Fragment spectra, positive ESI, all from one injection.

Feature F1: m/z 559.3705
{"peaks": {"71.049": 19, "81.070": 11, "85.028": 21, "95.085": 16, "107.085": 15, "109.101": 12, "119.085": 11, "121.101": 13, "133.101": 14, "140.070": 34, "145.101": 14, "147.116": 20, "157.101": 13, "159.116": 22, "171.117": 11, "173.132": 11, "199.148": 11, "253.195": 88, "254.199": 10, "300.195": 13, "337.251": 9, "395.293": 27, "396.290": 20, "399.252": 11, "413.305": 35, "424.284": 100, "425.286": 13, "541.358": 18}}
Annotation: Low-mass fragments fit 173.132 C13H17+, 171.117 C13H15+, 159.116 C12H15+, 157.101 C12H13+, 147.116 C11H15+, 145.101 C11H13+, 140.070 C7H10NO2+, 133.101 C10H13+, 119.085 C9H11+, 109.101 C8H13+, 107.085 C8H11+, 95.085 C7H11+, 85.028 C4H5O2+, 81.070 C6H9+, 71.049 C4H7O+. Tentative formulas, best first: C30H52N2NaO6+ 0.23. It comes off at 5.1 min.

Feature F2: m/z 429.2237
{"peaks": {"81.070": 1, "170.117": 1, "182.117": 1, "205.047": [9, "C9H10NaO4+"], "214.107": 5, "247.166": [58, "C14H24NaO2+ (C9H10O4 lost)"], "248.170": 5, "251.179": [3, "C19H23+ (C4H11NaO6 lost)"], "253.194": 2, "254.198": 3, "271.205": 2, "289.177": [3, "C16H26NaO3+ (C7H8O3 lost)"], "369.204": 1, "411.290": 1, "412.284": 4, "429.223": [100, "precursor"]}}
Annotation: Best ion formula, uncertain: C23H34NaO6+. Confidence 0.71. It comes off at 5.0 min.

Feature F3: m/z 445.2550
{"peaks": {"67.054": [1, "C5H7+"], "69.070": [1, "C5H9+"], "81.070": [2, "C6H9+"], "93.070": [1, "C7H9+"], "95.085": [2, "C7H11+"], "105.070": [1, "C8H9+"], "107.085": [2, "C8H11+"], "109.101": [1, "C8H13+"], "119.085": [2, "C9H11+"], "121.065": [1, "C8H9O+"], "121.101": 2, "133.101": [2, "C10H13+"], "145.101": [1, "C11H13+"], "147.117": [1, "C11H15+"], "157.101": [1, "C12H13+"], "159.117": [1, "C12H15+"], "171.116": [1, "C13H15+"], "214.167": 1, "253.195": [2, "C19H25+ (C5H13NaO6 lost)"], "267.174": 1, "271.205": [3, "C19H27O+ (C5H11NaO5 lost)"], "285.184": [1, "C19H25O2+ (C5H13NaO4 lost)"], "383.255": [1, "C23H36NaO3+ (CH2O3 lost)"], "409.273": 3, "415.245": [5, "C23H36NaO5+ (CH2O lost)"], "427.242": 14, "428.245": 3, "445.254": [100, "precursor"]}}
Annotation: Likely formula C24H38O6 ([M+Na]+, ion C24H38NaO6+). Confidence 0.78. It comes off at 5.1 min.

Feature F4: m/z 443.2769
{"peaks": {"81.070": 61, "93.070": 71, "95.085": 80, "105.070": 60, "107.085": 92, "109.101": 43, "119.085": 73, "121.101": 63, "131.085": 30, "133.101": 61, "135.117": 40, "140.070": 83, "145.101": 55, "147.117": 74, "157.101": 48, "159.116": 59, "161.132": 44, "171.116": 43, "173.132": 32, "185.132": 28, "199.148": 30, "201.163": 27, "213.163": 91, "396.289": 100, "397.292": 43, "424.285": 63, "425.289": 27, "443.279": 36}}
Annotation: Low-mass fragments fit 173.132 C13H17+, 171.116 C13H15+, 161.132 C12H17+, 159.116 C12H15+, 157.101 C12H13+, 147.117 C11H15+, 145.101 C11H13+, 140.070 C7H10NO2+, 135.117 C10H15+, 133.101 C10H13+, 131.085 C10H11+, 119.085 C9H11+, 109.101 C8H13+, 107.085 C8H11+, 105.070 C8H9+, 95.085 C7H11+, 93.070 C7H9+, 81.070 C6H9+. It comes off at 5.1 min.

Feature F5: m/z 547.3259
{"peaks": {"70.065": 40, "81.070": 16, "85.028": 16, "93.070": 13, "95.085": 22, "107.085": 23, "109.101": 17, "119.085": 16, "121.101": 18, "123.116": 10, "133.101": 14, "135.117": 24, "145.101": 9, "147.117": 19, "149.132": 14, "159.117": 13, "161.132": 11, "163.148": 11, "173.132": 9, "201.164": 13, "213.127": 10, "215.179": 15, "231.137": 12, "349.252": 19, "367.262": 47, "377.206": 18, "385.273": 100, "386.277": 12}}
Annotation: Losses from the precursor: C6H10O5 to 385.273, C6H12O6 to 367.262. Low-mass fragments fit 173.132 C13H17+, 163.148 C12H19+, 161.132 C12H17+, 159.117 C12H15+, 149.132 C11H17+, 147.117 C11H15+, 145.101 C11H13+, 135.117 C10H15+, 133.101 C10H13+, 123.116 C9H15+, 119.085 C9H11+, 109.101 C8H13+, 107.085 C8H11+, 95.085 C7H11+, 93.070 C7H9+, 85.028 C4H5O2+, 81.070 C6H9+, 70.065 C4H8N+. Possible markers: 70.065 (proline immonium). It comes off at 5.0 min.

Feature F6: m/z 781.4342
{"peaks": {"69.033": [11, "C4H5O+"], "71.049": [49, "C4H7O+"], "81.033": [11, "C5H5O+"], "83.049": [9, "C5H7O+"], "85.028": [100, "C4H5O2+"], "85.065": [14, "C5H9O+"], "97.028": [9, "C5H5O2+"], "103.039": [17, "C4H7O3+"], "109.028": [24, "C6H5O2+"], "109.101": [13, "C8H13+"], "111.044": [14, "C6H7O2+"], "113.060": [11, "C6H9O2+"], "121.101": 11, "127.039": [43, "C6H7O3+"], "129.054": [36, "C6H9O3+"], "133.101": [11, "C10H13+"], "145.049": [10, "C6H9O4+"], "147.117": [16, "C11H15+"], "157.101": [29, "C12H13+"], "159.117": [12, "C12H15+"], "169.049": [12, "C8H9O4+"], "187.060": [27, "C8H11O5+"], "205.070": [36, "C8H13O6+"], "237.075": [9, "C12H13O5+"], "253.195": [95, "C19H25+"], "254.198": 12, "271.205": [18, "C19H27O+"], "763.423": [13, "C41H63O13+ (H2O lost)"]}}
Annotation: Likely formula C41H64O14 ([M+H]+, ion C41H65O14+). Confidence 0.81. It comes off at 5.2 min.

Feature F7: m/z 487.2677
{"peaks": {"67.054": [14, "C5H7+"], "69.070": [19, "C5H9+"], "81.070": [40, "C6H9+"], "83.085": [14, "C6H11+"], "93.070": [16, "C7H9+"], "95.085": [28, "C7H11+"], "97.065": [16, "C6H9O+"], "99.080": [32, "C6H11O+"], "107.085": [26, "C8H11+"], "109.101": [58, "C8H13+"], "119.085": [17, "C9H11+"], "121.101": 25, "123.117": [16, "C9H15+"], "133.101": [15, "C10H13+"], "135.117": [19, "C10H15+"], "137.096": [19, "C9H13O+"], "147.117": [16, "C11H15+"], "155.106": [16, "C9H15O2+"], "171.080": [100, "C12H11O+"], "173.096": [14, "C12H13O+"], "189.091": [16, "C12H13O2+"], "201.091": [15, "C13H13O2+"], "236.149": 38, "275.089": 17, "279.138": [14, "C19H19O2+"], "297.147": [18, "C19H21O3+ (C9H18O4 lost)"], "440.280": 23, "451.246": [20, "C28H35O5+ (2 H2O lost)"]}}
Annotation: Best ion formula, uncertain: C28H39O7+. This scan alone may not settle the call. Confidence 0.89. It comes off at 5.1 min.

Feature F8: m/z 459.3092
{"peaks": {"69.070": [48, "C5H9+"], "71.049": [37, "C4H7O+"], "71.085": [100, "C5H11+"], "81.070": [39, "C6H9+"], "83.085": [30, "C6H11+"], "93.070": [27, "C7H9+"], "95.085": [39, "C7H11+"], "107.085": [27, "C8H11+"], "109.101": [19, "C8H13+"], "119.085": [17, "C9H11+"], "121.101": 21, "123.117": [22, "C9H15+"], "133.101": [16, "C10H13+"], "135.117": [18, "C10H15+"], "145.101": [16, "C11H13+"], "159.117": [17, "C12H15+"], "173.096": [17, "C12H13O+"], "187.112": [19, "C13H15O+"], "253.158": [15, "C18H21O+"], "273.148": [16, "C17H21O3+ (C11H22O2 lost)"], "281.155": 15, "283.169": [19, "C19H23O2+ (C9H20O3 lost)"], "299.164": [26, "C19H23O3+ (C9H20O2 lost)"], "309.186": 16, "411.249": 17, "423.297": 31, "441.261": 29, "441.316": 24}}
Annotation: Likely formula C28H42O5 ([M+H]+, ion C28H43O5+). Confidence 0.71. It comes off at 5.0 min.

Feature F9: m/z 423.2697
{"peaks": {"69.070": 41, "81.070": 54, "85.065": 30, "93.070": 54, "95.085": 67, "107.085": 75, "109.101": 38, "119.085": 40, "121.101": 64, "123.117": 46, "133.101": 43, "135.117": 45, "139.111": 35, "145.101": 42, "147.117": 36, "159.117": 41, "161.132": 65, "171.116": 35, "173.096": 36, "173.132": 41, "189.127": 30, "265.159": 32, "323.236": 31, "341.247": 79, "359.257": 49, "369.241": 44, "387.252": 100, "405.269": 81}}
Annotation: Low-mass fragments fit 173.132 C13H17+, 171.116 C13H15+, 161.132 C12H17+, 159.117 C12H15+, 147.117 C11H15+, 145.101 C11H13+, 139.111 C9H15O+, 135.117 C10H15+, 133.101 C10H13+, 123.117 C9H15+, 119.085 C9H11+, 109.101 C8H13+, 107.085 C8H11+, 95.085 C7H11+, 93.070 C7H9+, 85.065 C5H9O+, 81.070 C6H9+, 69.070 C5H9+. It comes off at 5.1 min.

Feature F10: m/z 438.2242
{"peaks": {"69.070": [2, "C5H9+"], "71.085": [2, "C5H11+"], "81.070": [2, "C6H9+"], "83.085": [1, "C6H11+"], "93.070": [1, "C7H9+"], "95.085": [2, "C7H11+"], "99.080": [1, "C6H11O+"], "107.085": [2, "C8H11+"], "109.101": [1, "C8H13+"], "111.080": [1, "C7H11O+"], "119.085": [1, "C9H11+"], "121.101": 2, "123.117": [2, "C9H15+"], "133.101": [1, "C10H13+"], "135.117": [1, "C10H15+"], "173.096": [2, "C12H13O+"], "191.068": [10, "C9H12NaO3+"], "192.075": 4, "210.037": [6, "C7H9NNaO5+"], "225.127": [2, "C16H17O+"], "237.127": [1, "C17H17O+"], "265.159": [1, "C19H21O+ (C5H12NNaO4 lost)"], "328.164": [3, "C18H25NaO4+•"], "394.198": [22, "C22H29NNaO4+ (C2H4O lost)"], "395.202": 3, "419.257": 2, "421.275": 1, "438.224": [100, "precursor"]}}
Annotation: Likely formula C24H33NO5 ([M+Na]+, ion C24H33NNaO5+). This scan alone may not settle the call. Confidence 0.87. It comes off at 5.0 min.

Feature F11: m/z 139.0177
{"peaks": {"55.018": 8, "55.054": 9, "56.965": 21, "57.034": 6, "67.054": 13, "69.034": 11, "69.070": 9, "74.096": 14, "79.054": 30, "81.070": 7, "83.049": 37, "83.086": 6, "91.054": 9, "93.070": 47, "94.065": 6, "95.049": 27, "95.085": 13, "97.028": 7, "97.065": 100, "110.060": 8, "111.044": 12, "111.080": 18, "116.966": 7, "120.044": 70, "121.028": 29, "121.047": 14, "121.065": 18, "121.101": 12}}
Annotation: Probably not a sample metabolite as such: calcium adduct ion, CaC4H7N2O+. This scan alone may not settle the call. Confidence 0.77. It comes off at 5.1 min.

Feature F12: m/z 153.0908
{"peaks": {"55.018": [11, "C3H3O+ (C6H10O lost)"], "55.054": [6, "C4H7+ (C5H6O2 lost)"], "67.054": [10, "C5H7+ (C4H6O2 lost)"], "69.070": [8, "C5H9+ (C4H4O2 lost)"], "79.054": [26, "C6H7+ (C3H6O2 lost)"], "81.070": [10, "C6H9+ (C3H4O2 lost)"], "83.049": [26, "C5H7O+ (C4H6O lost)"], "91.054": [7, "C7H7+ (C2H6O2 lost)"], "93.070": [56, "C7H9+ (C2H4O2 lost)"], "95.049": [14, "C6H7O+ (C3H6O lost)"], "97.028": [11, "C5H5O2+ (C4H8 lost)"], "97.065": [12, "C6H9O+ (C3H4O lost)"], "107.049": [15, "C7H7O+ (C2H6O lost)"], "107.085": [53, "C8H11+ (CH2O2 lost)"], "109.065": [8, "C7H9O+ (C2H4O lost)"], "110.060": 86, "111.044": [20, "C6H7O2+ (C3H6 lost)"], "111.063": 14, "111.080": [47, "C7H11O+ (C2H2O lost)"], "112.039": 12, "113.034": 8, "115.039": 12, "125.060": [19, "C7H9O2+ (C2H4 lost)"], "125.096": [24, "C8H13O+ (CO lost)"], "135.044": 13, "135.080": [63, "C9H11O+ (H2O lost)"], "136.039": 12, "153.091": [100, "precursor"]}}
Annotation: The ion is C9H13O2+. Confidence 1.00. It comes off at 5.1 min.

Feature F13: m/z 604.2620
{"peaks": {"138.052": [7, "C5H9NNaO2+"], "189.052": 3, "209.089": 3, "212.089": [35, "C8H15NNaO4+"], "309.141": [96, "C13H22N2NaO5+"], "310.144": 7, "357.141": [5, "C17H22N2NaO5+"], "457.193": [86, "C22H30N2NaO7+ (C9H9NO lost)"], "458.197": 10, "604.261": [100, "precursor"]}}
Annotation: Likely formula C31H39N3O8 ([M+Na]+, ion C31H39N3NaO8+). Confidence 0.78. It comes off at 5.2 min.

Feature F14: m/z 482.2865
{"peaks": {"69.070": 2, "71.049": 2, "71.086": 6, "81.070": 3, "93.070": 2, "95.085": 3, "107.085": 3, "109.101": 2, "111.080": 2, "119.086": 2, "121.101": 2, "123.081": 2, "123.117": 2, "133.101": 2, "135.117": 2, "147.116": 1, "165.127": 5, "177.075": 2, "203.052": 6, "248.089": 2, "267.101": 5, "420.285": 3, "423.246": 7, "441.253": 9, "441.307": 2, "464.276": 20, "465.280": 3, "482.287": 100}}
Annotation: Losses from the precursor: H2O to 464.276. Low-mass fragments fit 165.127 C11H17O+, 147.116 C11H15+, 135.117 C10H15+, 133.101 C10H13+, 123.117 C9H15+, 123.081 C8H11O+, 119.086 C9H11+, 111.080 C7H11O+, 109.101 C8H13+, 107.085 C8H11+, 95.085 C7H11+, 93.070 C7H9+, 81.070 C6H9+, 71.086 C5H11+, 71.049 C4H7O+, 69.070 C5H9+. It comes off at 5.1 min.

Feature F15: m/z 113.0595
{"peaks": {"53.002": 2, "67.054": [4, "C5H7+ (CH2O2 lost)"], "68.049": 3, "69.033": [66, "C4H5O+ (C2H4O lost)"], "69.070": [4, "C5H9+ (CO2 lost)"], "70.029": 5, "70.037": 2, "70.065": 5, "71.049": 2, "72.081": 2, "79.054": 5, "95.049": 2, "95.085": 4, "96.008": 4, "96.081": 8, "97.065": 1, "113.060": [100, "precursor"]}}
Annotation: Tentatively (Hydroxyethyl)methacrylate, C=C(C)C(=O)OCCO (C6H10O3, [M+H-H2O]+). Confidence 0.67. It comes off at 5.2 min.
Structure candidates for C6H10O3 [M+H-H2O]+, most likely first: (Hydroxyethyl)methacrylate, C=C(C)C(=O)OCCO (67%); something else (33%)

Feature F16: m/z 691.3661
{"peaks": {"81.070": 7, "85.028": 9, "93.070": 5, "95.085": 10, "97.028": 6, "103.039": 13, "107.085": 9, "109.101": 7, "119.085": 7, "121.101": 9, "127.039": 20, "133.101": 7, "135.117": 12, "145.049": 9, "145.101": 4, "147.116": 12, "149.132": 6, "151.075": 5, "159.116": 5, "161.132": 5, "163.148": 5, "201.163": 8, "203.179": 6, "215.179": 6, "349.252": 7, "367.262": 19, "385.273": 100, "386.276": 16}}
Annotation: Losses from the precursor: C12H20O10 to 367.262. Low-mass fragments fit 161.132 C12H17+, 159.116 C12H15+, 149.132 C11H17+, 147.116 C11H15+, 145.049 C6H9O4+, 135.117 C10H15+, 133.101 C10H13+, 127.039 C6H7O3+, 119.085 C9H11+, 109.101 C8H13+, 107.085 C8H11+, 103.039 C4H7O3+, 97.028 C5H5O2+, 95.085 C7H11+, 85.028 C4H5O2+, 81.070 C6H9+. Tentative formulas, best first: C37H55O12+ 0.31. It comes off at 5.1 min.

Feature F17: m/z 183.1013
{"peaks": {"55.054": [3, "C4H7+ (C6H8O3 lost)"], "67.054": [3, "C5H7+ (C5H8O3 lost)"], "72.081": 3, "83.049": [3, "C5H7O+ (C5H8O2 lost)"], "93.070": [4, "C7H9+ (C3H6O3 lost)"], "95.049": [4, "C6H7O+ (C4H8O2 lost)"], "95.085": [4, "C7H11+ (C3H4O3 lost)"], "97.065": [3, "C6H9O+ (C4H6O2 lost)"], "100.076": 2, "109.101": [2, "C8H13+ (C2H2O3 lost)"], "111.044": [9, "C6H7O2+ (C4H8O lost)"], "113.964": 5, "119.085": [3, "C9H11+ (CH2O2 + H2O lost)"], "123.044": [13, "C7H7O2+ (C3H8O lost)"], "123.080": [4, "C8H11O+ (C2H4O2 lost)"], "125.060": [13, "C7H9O2+ (C3H6O lost)"], "131.974": 2, "137.096": [3, "C9H13O+ (CH2O2 lost)"], "139.075": [14, "C8H11O2+ (C2H4O lost)"], "141.054": [3, "C7H9O3+ (C3H6 lost)"], "142.050": 3, "142.086": 2, "147.080": [2, "C10H11O+ (2 H2O lost)"], "157.086": [2, "C8H13O3+ (C2H2 lost)"], "165.091": [9, "C10H13O2+ (H2O lost)"], "166.085": 3, "167.070": [9, "C9H11O3+ (CH4 lost)"], "183.101": [100, "precursor"]}}
Annotation: Likely formula C10H14O3 ([M+H]+, ion C10H15O3+). Confidence 0.87. It comes off at 5.0 min.

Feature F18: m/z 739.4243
{"peaks": {"57.034": [7, "C3H5O+"], "69.033": [6, "C4H5O+"], "71.049": [41, "C4H7O+"], "75.044": [7, "C3H7O2+"], "83.049": [7, "C5H7O+"], "85.028": [100, "C4H5O2+"], "85.065": [9, "C5H9O+"], "109.101": [9, "C8H13+"], "111.044": [6, "C6H7O2+"], "113.059": [9, "C6H9O2+"], "121.101": 6, "127.039": [8, "C6H7O3+"], "129.054": [50, "C6H9O3+"], "133.101": [6, "C10H13+"], "145.049": [7, "C6H9O4+"], "147.065": [22, "C6H11O4+"], "147.116": [10, "C11H15+"], "157.101": [18, "C12H13+"], "159.117": [6, "C12H15+"], "163.060": [6, "C6H11O5+"], "253.195": [65, "C19H25+"], "254.198": 9, "271.205": [25, "C19H27O+"], "395.293": [6, "C27H39O2+"], "413.304": [6, "C27H41O3+"], "579.315": [10, "C31H47O10+ (C8H16O3 lost)"], "721.414": [18, "C39H61O12+ (H2O lost)"], "722.417": 6}}
Annotation: [M+H]+ of C39H62O13; a weak lead is CC1OC(OC2C(OC3CCC4(C)C(=CCC5C4CCC4(C)C5CC5OC6(CCC(CO)CO6)C(C)C54)C3)OC(CO)C(O)C2O)C(O)C(O)C1O or something close to it. Confidence 0.52. It comes off at 5.1 min.

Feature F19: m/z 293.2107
{"peaks": {"67.053": [17, "C5H7+"], "71.085": [14, "C5H11+"], "81.069": [29, "C6H9+"], "83.084": [14, "C6H11+"], "91.054": [19, "C7H7+"], "93.070": [23, "C7H9+"], "95.049": [17, "C6H7O+ (C12H22O2 lost)"], "95.085": [24, "C7H11+ (C11H18O3 lost)"], "99.080": [18, "C6H11O+ (C12H18O2 lost)"], "105.070": [15, "C8H9+ (C10H20O3 lost)"], "107.085": [21, "C8H11+ (C10H18O3 lost)"], "109.101": [15, "C8H13+ (C10H16O3 lost)"], "119.085": [21, "C9H11+ (C9H18O3 lost)"], "121.101": 23, "123.117": [14, "C9H15+ (C9H14O3 lost)"], "133.101": [24, "C10H13+ (C8H16O3 lost)"], "139.039": [14, "C7H7O3+ (C11H22 lost)"], "147.117": [20, "C11H15+ (C7H14O3 lost)"], "149.096": [17, "C10H13O+ (C8H16O2 lost)"], "151.112": [61, "C10H15O+ (C8H14O2 lost)"], "161.132": [15, "C12H17+ (C6H12O3 lost)"], "177.127": [17, "C12H17O+ (C6H12O2 lost)"], "229.086": 26, "257.080": 100, "257.189": [16, "C18H25O+ (2 H2O lost)"], "275.091": 30, "275.200": [84, "C18H27O2+ (H2O lost)"], "293.211": [82, "precursor"]}}
Annotation: The ion is C18H29O3+. Confidence 0.98. It comes off at 5.0 min.

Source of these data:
Source: Alternaria
MS platform: Q Exactive
This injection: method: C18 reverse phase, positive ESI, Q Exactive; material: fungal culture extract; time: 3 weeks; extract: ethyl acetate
Study: Chemical and Genetic Fungal Diversity
Repository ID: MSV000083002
